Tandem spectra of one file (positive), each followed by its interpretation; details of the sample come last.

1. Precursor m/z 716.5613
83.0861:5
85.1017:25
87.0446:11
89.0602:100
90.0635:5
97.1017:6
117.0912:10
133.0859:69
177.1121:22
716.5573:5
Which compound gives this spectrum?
By mass alone: 133.0859 C6H13O3+, 117.0912 C6H13O2+, 97.1017 C7H13+, 89.0602 C4H9O2+, 87.0446 C4H7O2+, 85.1017 C6H13+, 83.0861 C6H11+. Often a marker: 133.0859 (polyethylene glycol unit), 89.0602 (polyethylene glycol unit); isomers are possible. tR 338 s.

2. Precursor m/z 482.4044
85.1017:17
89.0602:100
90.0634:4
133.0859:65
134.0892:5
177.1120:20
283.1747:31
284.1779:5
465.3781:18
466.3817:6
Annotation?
C25H56NO7+; most likely C25H52O7 as [M+NH4]+. No structure assigned. Estimated probability 0.86. tR 338 s.
Peaks:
- m/z 85.1017 C6H13+
- m/z 283.1747 C12H27O7+
- m/z 465.3781 C25H53O7+ (NH3 lost)
Ranked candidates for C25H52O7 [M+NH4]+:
- CCCCCCCCCCCCCOCCOCCOCCOCCOCCOCCO: 0.27
- CCCCCCCCCCCC(C)OCCOCCOCCOCCOCCOCCO (in silico): 0.08
- something else: 0.65

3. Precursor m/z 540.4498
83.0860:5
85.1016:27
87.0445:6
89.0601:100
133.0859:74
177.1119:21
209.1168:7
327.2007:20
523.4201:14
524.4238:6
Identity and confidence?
Best ion formula, uncertain: C29H58N5O4+. The call may need more than this one scan. Estimated probability 0.64. tR 339 s.
Peaks:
- m/z 83.0860 C6H11+
- m/z 85.1016 C6H13+
- m/z 87.0445 C4H7O2+
- m/z 209.1168 C12H17O3+
- m/z 523.4201 C29H55N4O4+ (NH3 lost)

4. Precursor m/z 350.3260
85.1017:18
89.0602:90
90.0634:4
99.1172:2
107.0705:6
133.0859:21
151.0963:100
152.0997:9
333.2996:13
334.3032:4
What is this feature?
Tentatively 2-[2-(2-tridecoxyethoxy)ethoxy]ethanol, CCCCCCCCCCCCCOCCOCCOCCO or a related isomer (C19H40O4, [M+NH4]+). Estimated probability 0.56. tR 340 s.
Peaks:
- m/z 85.1017 C6H13+
- m/z 107.0705 C4H11O3+
- m/z 151.0963 C6H15O4+
- m/z 333.2996 C19H41O4+ (NH3 lost)
Ranked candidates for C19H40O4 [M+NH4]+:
- 2-[2-(2-tridecoxyethoxy)ethoxy]ethanol, CCCCCCCCCCCCCOCCOCCOCCO: 0.56
- 2-[2-[2-(11-methyldodecoxy)ethoxy]ethoxy]ethanol, CC(C)CCCCCCCCCCOCCOCCOCCO: 0.07
- something else: 0.37

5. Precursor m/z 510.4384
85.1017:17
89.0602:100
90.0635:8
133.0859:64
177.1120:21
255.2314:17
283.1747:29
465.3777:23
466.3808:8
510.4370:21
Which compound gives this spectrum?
Best ion formula, uncertain: C27H60NO7+. A better scan would help confirm this. Estimated probability 0.68. tR 340 s.
Peaks:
- m/z 85.1017 C6H13+
- m/z 255.2314 C16H31O2+
- m/z 283.1747 C12H27O7+
- m/z 465.3777 C25H53O7+ (C2H7N lost)
- m/z 510.4370 C27H60NO7+ (precursor)
Ranked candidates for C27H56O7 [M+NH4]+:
- CCCCCCCCCCCCCCCOCCOCCOCCOCCOCCOCCO: 0.32
- something else: 0.68

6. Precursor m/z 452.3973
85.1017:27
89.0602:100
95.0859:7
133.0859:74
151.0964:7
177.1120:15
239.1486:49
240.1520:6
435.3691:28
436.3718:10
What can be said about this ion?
By mass alone: 133.0859 C6H13O3+, 95.0859 C7H11+, 89.0602 C4H9O2+, 85.1017 C6H13+. Often a marker: 133.0859 (polyethylene glycol unit), 89.0602 (polyethylene glycol unit); isomers are possible. tR 340 s.

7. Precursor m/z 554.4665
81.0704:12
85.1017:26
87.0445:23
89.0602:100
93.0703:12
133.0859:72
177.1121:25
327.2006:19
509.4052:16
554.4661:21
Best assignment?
By mass alone: 133.0859 C6H13O3+, 93.0703 C7H9+, 89.0602 C4H9O2+, 87.0445 C4H7O2+, 85.1017 C6H13+, 81.0704 C6H9+. Often a marker: 133.0859 (polyethylene glycol unit), 89.0602 (polyethylene glycol unit); isomers are possible. tR 341 s.

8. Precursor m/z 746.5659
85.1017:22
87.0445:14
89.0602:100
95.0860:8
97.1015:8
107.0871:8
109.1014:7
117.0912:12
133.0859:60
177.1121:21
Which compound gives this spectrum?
C37H80NO13+; most likely C37H76O13 as [M+NH4]+. No structure assigned. Estimated probability 0.75. tR 342 s.
Peaks:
- m/z 85.1017 C6H13+
- m/z 87.0445 C4H7O2+
- m/z 89.0602 C4H9O2+
- m/z 95.0860 C7H11+
- m/z 97.1015 C7H13+
- m/z 109.1014 C8H13+
- m/z 117.0912 C6H13O2+
- m/z 133.0859 C6H13O3+
- m/z 177.1121 C8H17O4+
Ranked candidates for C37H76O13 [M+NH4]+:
- CCCCCCCCCCCCCOCCOCCOCCOCCOCCOCCOCCOCCOCCOCCOCCOCCO: 0.37
- CC(C)CCCCCCCCCCOCCOCCOCCOCCOCCOCCOCCOCCOCCOCCOCCOCCO: 0.04
- something else: 0.59

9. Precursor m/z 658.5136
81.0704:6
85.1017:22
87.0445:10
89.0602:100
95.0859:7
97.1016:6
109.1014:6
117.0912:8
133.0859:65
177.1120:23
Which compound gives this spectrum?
By mass alone: 133.0859 C6H13O3+, 117.0912 C6H13O2+, 109.1014 C8H13+, 97.1016 C7H13+, 95.0859 C7H11+, 89.0602 C4H9O2+, 87.0445 C4H7O2+, 85.1017 C6H13+, 81.0704 C6H9+. Often a marker: 133.0859 (polyethylene glycol unit), 89.0602 (polyethylene glycol unit); isomers are possible. tR 342 s.

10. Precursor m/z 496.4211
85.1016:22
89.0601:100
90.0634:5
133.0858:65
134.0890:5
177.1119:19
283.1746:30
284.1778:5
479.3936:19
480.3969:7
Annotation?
Tentatively 3,6,9,12,15,18-Hexaoxadotriacontan-1-ol, CCCCCCCCCCCCCCOCCOCCOCCOCCOCCOCCO or a related isomer (C26H54O7, [M+NH4]+). Estimated probability 0.59. tR 343 s.
Peaks:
- m/z 85.1016 C6H13+
- m/z 283.1746 C12H27O7+
- m/z 479.3936 C26H55O7+ (NH3 lost)
Ranked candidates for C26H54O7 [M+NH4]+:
- 3,6,9,12,15,18-Hexaoxadotriacontan-1-ol, CCCCCCCCCCCCCCOCCOCCOCCOCCOCCOCCO: 0.59
- something else: 0.41

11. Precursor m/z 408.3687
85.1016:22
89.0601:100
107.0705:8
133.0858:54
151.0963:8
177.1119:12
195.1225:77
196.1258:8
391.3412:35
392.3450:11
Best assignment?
Tentatively 2-[2-[2-(2-tetradecoxyethoxy)ethoxy]ethoxy]ethanol, CCCCCCCCCCCCCCOCCOCCOCCOCCO or a related isomer (C22H46O5, [M+NH4]+). Estimated probability 0.69. tR 343 s.
Peaks:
- m/z 85.1016 C6H13+
- m/z 107.0705 C4H11O3+
- m/z 151.0963 C6H15O4+
- m/z 195.1225 C8H19O5+
- m/z 391.3412 C22H47O5+ (NH3 lost)
Ranked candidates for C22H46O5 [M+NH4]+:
- 2-[2-[2-(2-tetradecoxyethoxy)ethoxy]ethoxy]ethanol, CCCCCCCCCCCCCCOCCOCCOCCOCCO: 0.69
- something else: 0.31

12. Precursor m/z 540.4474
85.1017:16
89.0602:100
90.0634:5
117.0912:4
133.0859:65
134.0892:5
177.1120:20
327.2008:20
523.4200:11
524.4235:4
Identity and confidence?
Tentatively CCCCCCCCCCCCCCOCCOCCOCCOCCOCCOCCOCCO or a related isomer (C28H58O8, [M+NH4]+). Estimated probability 0.57. tR 345 s.
Peaks:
- m/z 85.1017 C6H13+
- m/z 117.0912 C6H13O2+
- m/z 327.2008 C14H31O8+
- m/z 523.4200 C28H59O8+ (NH3 lost)
Ranked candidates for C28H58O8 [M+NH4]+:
- CCCCCCCCCCCCCCOCCOCCOCCOCCOCCOCCOCCO: 0.57
- something else: 0.43

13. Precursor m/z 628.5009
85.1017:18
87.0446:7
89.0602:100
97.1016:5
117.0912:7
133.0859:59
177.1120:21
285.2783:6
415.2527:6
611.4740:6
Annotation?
Tentatively CCCCCCCCCCCCCCOCCOCCOCCOCCOCCOCCOCCOCCOCCO or a related isomer (C32H66O10, [M+NH4]+). Class: Organooxygen compounds. Estimated probability 0.62. tR 345 s.
Peaks:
- m/z 85.1017 C6H13+
- m/z 87.0446 C4H7O2+
- m/z 89.0602 C4H9O2+
- m/z 97.1016 C7H13+
- m/z 117.0912 C6H13O2+
- m/z 133.0859 C6H13O3+
- m/z 177.1120 C8H17O4+
- m/z 285.2783 C18H37O2+
- m/z 415.2527 C18H39O10+
- m/z 611.4740 C32H67O10+ (NH3 lost)
Ranked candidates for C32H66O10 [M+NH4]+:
- CCCCCCCCCCCCCCOCCOCCOCCOCCOCCOCCOCCOCCOCCO: 0.62
- something else: 0.38

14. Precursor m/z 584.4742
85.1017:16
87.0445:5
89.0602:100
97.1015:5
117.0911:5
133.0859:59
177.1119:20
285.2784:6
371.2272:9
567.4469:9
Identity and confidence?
Tentatively CCCCCCCCCCCCCCOCCOCCOCCOCCOCCOCCOCCOCCO or a related isomer (C30H62O9, [M+NH4]+). Estimated probability 0.65. tR 346 s.
Peaks:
- m/z 85.1017 C6H13+
- m/z 87.0445 C4H7O2+
- m/z 89.0602 C4H9O2+
- m/z 97.1015 C7H13+
- m/z 117.0911 C6H13O2+
- m/z 133.0859 C6H13O3+
- m/z 177.1119 C8H17O4+
- m/z 285.2784 C18H37O2+
- m/z 371.2272 C16H35O9+
- m/z 567.4469 C30H63O9+ (NH3 lost)
Ranked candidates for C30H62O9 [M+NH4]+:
- CCCCCCCCCCCCCCOCCOCCOCCOCCOCCOCCOCCOCCO: 0.65
- something else: 0.35

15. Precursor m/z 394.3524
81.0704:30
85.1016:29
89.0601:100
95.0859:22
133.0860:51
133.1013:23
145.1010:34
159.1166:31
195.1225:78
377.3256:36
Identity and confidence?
Best ion formula, uncertain: C21H48NO5+. Estimated probability 0.61. tR 346 s.
Peaks:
- m/z 81.0704 C6H9+
- m/z 85.1016 C6H13+
- m/z 95.0859 C7H11+
- m/z 133.1013 C10H13+
- m/z 145.1010 C11H13+
- m/z 159.1166 C12H15+
- m/z 195.1225 C8H19O5+
- m/z 377.3256 C21H45O5+ (NH3 lost)
Ranked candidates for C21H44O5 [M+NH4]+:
- 2-[2-[2-(2-tridecoxyethoxy)ethoxy]ethoxy]ethanol, CCCCCCCCCCCCCOCCOCCOCCOCCO: 0.25
- 2-[2-[2-[2-(11-methyldodecoxy)ethoxy]ethoxy]ethoxy]ethanol, CC(C)CCCCCCCCCCOCCOCCOCCOCCO: 0.03
- something else: 0.72

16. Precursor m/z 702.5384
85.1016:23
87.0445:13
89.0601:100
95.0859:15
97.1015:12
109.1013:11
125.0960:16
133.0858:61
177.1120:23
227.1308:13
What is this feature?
C35H76NO12+; most likely C35H72O12 as [M+NH4]+. No structure assigned. Estimated probability 0.74. tR 347 s.
Peaks:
- m/z 85.1016 C6H13+
- m/z 87.0445 C4H7O2+
- m/z 89.0601 C4H9O2+
- m/z 95.0859 C7H11+
- m/z 97.1015 C7H13+
- m/z 109.1013 C8H13+
- m/z 133.0858 C6H13O3+
- m/z 177.1120 C8H17O4+
- m/z 227.1308 C15H17NO+•
Ranked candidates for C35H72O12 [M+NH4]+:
- CCCCCCCCCCCCCOCCOCCOCCOCCOCCOCCOCCOCCOCCOCCOCCO: 0.47
- CC(C)CCCCCCCCCCOCCOCCOCCOCCOCCOCCOCCOCCOCCOCCOCCO: 0.04
- something else: 0.49

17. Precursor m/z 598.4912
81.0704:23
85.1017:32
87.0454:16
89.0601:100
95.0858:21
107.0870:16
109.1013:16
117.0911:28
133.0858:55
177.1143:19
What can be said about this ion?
Best ion formula, uncertain: C31H68NO9+. The call may need more than this one scan. Estimated probability 0.52. tR 347 s.
Peaks:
- m/z 81.0704 C6H9+
- m/z 85.1017 C6H13+
- m/z 95.0858 C7H11+
- m/z 109.1013 C8H13+
- m/z 117.0911 C6H13O2+
Ranked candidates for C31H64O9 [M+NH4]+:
- CCCCCCCCCCCCCCCOCCOCCOCCOCCOCCOCCOCCOCCO: 0.20
- something else: 0.80

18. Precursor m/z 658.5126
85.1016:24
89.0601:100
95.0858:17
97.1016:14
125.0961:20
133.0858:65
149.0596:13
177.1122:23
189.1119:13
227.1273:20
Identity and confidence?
Best ion formula, uncertain: C33H72NO11+. Estimated probability 0.56. tR 349 s.
Peaks:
- m/z 85.1016 C6H13+
- m/z 89.0601 C4H9O2+
- m/z 95.0858 C7H11+
- m/z 97.1016 C7H13+
- m/z 133.0858 C6H13O3+
- m/z 149.0596 C9H9O2+
- m/z 177.1122 C8H17O4+
- m/z 189.1119 C9H17O4+
- m/z 227.1273 C12H19O4+
Ranked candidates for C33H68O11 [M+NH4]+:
- C13-Alcohol-10-ethoxylate, CCCCCCCCCCCCCOCCOCCOCCOCCOCCOCCOCCOCCOCCOCCO: 0.25
- CC(C)CCCCCCCCCCOCCOCCOCCOCCOCCOCCOCCOCCOCCOCCO: 0.03
- something else: 0.72

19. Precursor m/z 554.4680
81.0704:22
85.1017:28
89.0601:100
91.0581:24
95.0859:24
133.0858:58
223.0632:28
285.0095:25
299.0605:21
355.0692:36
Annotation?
By mass alone: 133.0858 C6H13O3+, 95.0859 C7H11+, 89.0601 C4H9O2+, 85.1017 C6H13+, 81.0704 C6H9+. Often a marker: 133.0858 (polyethylene glycol unit), 89.0601 (polyethylene glycol unit); isomers are possible. tR 349 s.

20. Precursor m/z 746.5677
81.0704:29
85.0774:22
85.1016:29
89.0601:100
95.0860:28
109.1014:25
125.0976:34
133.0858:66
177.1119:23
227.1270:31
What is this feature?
Best ion formula, uncertain: C41H81NO8P+. Estimated probability 0.58. tR 349 s.
Peaks:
- m/z 81.0704 C6H9+
- m/z 85.1016 C6H13+
- m/z 95.0860 C7H11+
- m/z 109.1014 C8H13+
- m/z 227.1270 C12H19O4+

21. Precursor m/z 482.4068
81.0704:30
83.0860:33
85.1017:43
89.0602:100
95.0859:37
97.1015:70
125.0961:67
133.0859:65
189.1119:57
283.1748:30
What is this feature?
C25H56NO7+; most likely C25H52O7 as [M+NH4]+. No structure assigned. Class: Organooxygen compounds. A better scan would help confirm this. Estimated probability 0.84. tR 350 s.
Peaks:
- m/z 81.0704 C6H9+
- m/z 83.0860 C6H11+
- m/z 85.1017 C6H13+
- m/z 95.0859 C7H11+
- m/z 97.1015 C7H13+
- m/z 189.1119 C9H17O4+
- m/z 283.1748 C12H27O7+
Ranked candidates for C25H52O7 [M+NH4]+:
- CCCCCCCCCCCCCOCCOCCOCCOCCOCCOCCO: 0.30
- CC(C)CCCCCCCCCCOCCOCCOCCOCCOCCOCCO: 0.10
- something else: 0.60

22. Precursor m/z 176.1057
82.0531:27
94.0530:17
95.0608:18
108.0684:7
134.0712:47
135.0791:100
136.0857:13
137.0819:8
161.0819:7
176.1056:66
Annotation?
By mass alone: 134.0712 C7H8N3+. tR 355 s.

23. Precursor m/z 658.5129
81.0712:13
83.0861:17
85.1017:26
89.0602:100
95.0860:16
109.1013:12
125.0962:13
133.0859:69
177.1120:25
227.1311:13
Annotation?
Best ion formula, uncertain: C33H72NO11+. Estimated probability 0.56. tR 355 s.
Peaks:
- m/z 83.0861 C6H11+
- m/z 85.1017 C6H13+
- m/z 89.0602 C4H9O2+
- m/z 95.0860 C7H11+
- m/z 109.1013 C8H13+
- m/z 133.0859 C6H13O3+
- m/z 177.1120 C8H17O4+
- m/z 227.1311 C15H17NO+•
Ranked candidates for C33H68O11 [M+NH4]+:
- C13-Alcohol-10-ethoxylate, CCCCCCCCCCCCCOCCOCCOCCOCCOCCOCCOCCOCCOCCOCCO: 0.25
- CC(C)CCCCCCCCCCOCCOCCOCCOCCOCCOCCOCCOCCOCCOCCO: 0.03
- something else: 0.72

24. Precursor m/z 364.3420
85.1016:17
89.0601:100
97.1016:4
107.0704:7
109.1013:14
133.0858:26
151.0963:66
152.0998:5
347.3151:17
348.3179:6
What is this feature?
Tentatively 2-[2-(2-tetradecoxyethoxy)ethoxy]ethanol, CCCCCCCCCCCCCCOCCOCCOCCO or a related isomer (C20H42O4, [M+NH4]+). Estimated probability 0.61. tR 356 s.
Peaks:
- m/z 85.1016 C6H13+
- m/z 97.1016 C7H13+
- m/z 107.0704 C4H11O3+
- m/z 109.1013 C8H13+
- m/z 151.0963 C6H15O4+
- m/z 347.3151 C20H43O4+ (NH3 lost)
Ranked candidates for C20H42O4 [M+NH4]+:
- 2-[2-(2-tetradecoxyethoxy)ethoxy]ethanol, CCCCCCCCCCCCCCOCCOCCOCCO: 0.61
- something else: 0.39

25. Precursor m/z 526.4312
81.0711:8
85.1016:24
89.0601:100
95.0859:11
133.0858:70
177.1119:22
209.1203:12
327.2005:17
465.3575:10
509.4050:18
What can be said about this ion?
C27H60NO8+; most likely C27H56O8 as [M+NH4]+. No structure assigned. A better scan would help confirm this. Estimated probability 0.89. tR 356 s.
Peaks:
- m/z 85.1016 C6H13+
- m/z 95.0859 C7H11+
- m/z 327.2005 C14H31O8+
- m/z 509.4050 C27H57O8+ (NH3 lost)
Ranked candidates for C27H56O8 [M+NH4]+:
- CCCCCCCCCCCCCOCCOCCOCCOCCOCCOCCOCCO: 0.30
- CC(C)CCCCCCCCCCOCCOCCOCCOCCOCCOCCOCCO: 0.13
- something else: 0.57

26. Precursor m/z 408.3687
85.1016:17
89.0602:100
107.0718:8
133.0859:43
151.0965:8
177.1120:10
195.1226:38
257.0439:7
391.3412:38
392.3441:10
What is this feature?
Tentatively 2-[2-[2-(2-tetradecoxyethoxy)ethoxy]ethoxy]ethanol, CCCCCCCCCCCCCCOCCOCCOCCOCCO or a related isomer (C22H46O5, [M+NH4]+). Class: Organooxygen compounds. Estimated probability 0.69. tR 359 s.
Peaks:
- m/z 85.1016 C6H13+
- m/z 151.0965 C6H15O4+
- m/z 195.1226 C8H19O5+
- m/z 391.3412 C22H47O5+ (NH3 lost)
Ranked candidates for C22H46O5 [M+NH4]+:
- 2-[2-[2-(2-tetradecoxyethoxy)ethoxy]ethoxy]ethanol, CCCCCCCCCCCCCCOCCOCCOCCOCCO: 0.69
- something else: 0.31

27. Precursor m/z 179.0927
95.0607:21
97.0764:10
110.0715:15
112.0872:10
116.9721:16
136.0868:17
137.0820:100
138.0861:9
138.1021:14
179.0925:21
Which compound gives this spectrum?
C8H11N4O+; most likely C8H10N4O as [M+H]+. No structure assigned. Estimated probability 0.83. tR 360 s.
Peaks:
- m/z 95.0607 C5H7N2+ (C3H4N2O lost)
- m/z 97.0764 C5H9N2+ (C3H2N2O lost)
- m/z 110.0715 C5H8N3+ (C3H3NO lost)
- m/z 112.0872 C5H10N3+ (C3HNO lost)
- m/z 136.0868 C7H10N3+ (HNCO lost)
- m/z 137.0820 C6H9N4+ (C2H2O lost)
- m/z 179.0925 C8H11N4O+ (precursor)

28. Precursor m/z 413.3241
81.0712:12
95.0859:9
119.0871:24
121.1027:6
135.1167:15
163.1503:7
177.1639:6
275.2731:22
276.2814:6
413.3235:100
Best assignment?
Ion formula C22H46NaO5+; adduct and structure open. Another ion of the same compound would help confirm this. tR 360 s.

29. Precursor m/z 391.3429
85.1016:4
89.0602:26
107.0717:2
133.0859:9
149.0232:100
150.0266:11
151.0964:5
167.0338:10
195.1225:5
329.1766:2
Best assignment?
Ion formula C22H47O5+; adduct and structure open. May be an in-source fragment. tR 361 s.

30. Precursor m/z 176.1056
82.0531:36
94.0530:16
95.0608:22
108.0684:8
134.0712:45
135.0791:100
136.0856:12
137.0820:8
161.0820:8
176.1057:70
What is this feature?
By mass alone: 161.0820 C8H9N4+, 137.0820 C6H9N4+, 134.0712 C7H8N3+. tR 361 s.

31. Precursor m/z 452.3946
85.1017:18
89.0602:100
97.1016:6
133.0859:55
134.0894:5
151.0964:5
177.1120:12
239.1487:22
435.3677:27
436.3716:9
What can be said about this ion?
Tentatively CCCCCCCCCCCCCCOCCOCCOCCOCCOCCO or a related isomer (C24H50O6, [M+NH4]+). Estimated probability 0.55. tR 362 s.
Peaks:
- m/z 85.1017 C6H13+
- m/z 97.1016 C7H13+
- m/z 151.0964 C6H15O4+
- m/z 239.1487 C10H23O6+
- m/z 435.3677 C24H51O6+ (NH3 lost)
Ranked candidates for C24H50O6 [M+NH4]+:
- CCCCCCCCCCCCCCOCCOCCOCCOCCOCCO: 0.55
- something else: 0.45

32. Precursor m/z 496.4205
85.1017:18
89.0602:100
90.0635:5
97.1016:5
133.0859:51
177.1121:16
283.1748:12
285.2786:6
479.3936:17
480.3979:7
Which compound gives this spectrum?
Tentatively 3,6,9,12,15,18-Hexaoxadotriacontan-1-ol, CCCCCCCCCCCCCCOCCOCCOCCOCCOCCOCCO or a related isomer (C26H54O7, [M+NH4]+). Class: Organooxygen compounds. Estimated probability 0.59. tR 362 s.
Peaks:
- m/z 85.1017 C6H13+
- m/z 97.1016 C7H13+
- m/z 283.1748 C12H27O7+
- m/z 479.3936 C26H55O7+ (NH3 lost)
Ranked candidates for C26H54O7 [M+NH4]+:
- 3,6,9,12,15,18-Hexaoxadotriacontan-1-ol, CCCCCCCCCCCCCCOCCOCCOCCOCCOCCOCCO: 0.59
- something else: 0.41

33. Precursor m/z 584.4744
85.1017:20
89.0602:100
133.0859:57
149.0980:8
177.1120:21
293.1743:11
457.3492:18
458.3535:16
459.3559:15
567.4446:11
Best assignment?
C30H66NO9+; most likely C30H62O9 as [M+NH4]+. No structure assigned. Class: Organooxygen compounds. A better scan would help confirm this. Estimated probability 0.89. tR 366 s.
Peaks:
- m/z 85.1017 C6H13+
- m/z 89.0602 C4H9O2+
- m/z 133.0859 C6H13O3+
- m/z 177.1120 C8H17O4+
- m/z 293.1743 C17H25O4+
- m/z 567.4446 C30H63O9+ (NH3 lost)
Ranked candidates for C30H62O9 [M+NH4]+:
- CCCCCCCCCCCCCCOCCOCCOCCOCCOCCOCCOCCOCCO: 0.37
- something else: 0.63

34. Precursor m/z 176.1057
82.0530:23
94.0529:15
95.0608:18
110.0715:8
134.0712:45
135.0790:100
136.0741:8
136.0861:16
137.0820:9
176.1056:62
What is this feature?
By mass alone: 137.0820 C6H9N4+, 134.0712 C7H8N3+, 110.0715 C5H8N3+. tR 366 s.

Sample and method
Source given for the study: drinking fountain
Mass spectrometer: Q Exactive
Preparation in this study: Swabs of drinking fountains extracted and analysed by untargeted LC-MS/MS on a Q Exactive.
Setting: public drinking fountain
Material: drinking fountain swab
Data set: Wide MS Course Human Habitat Group 5
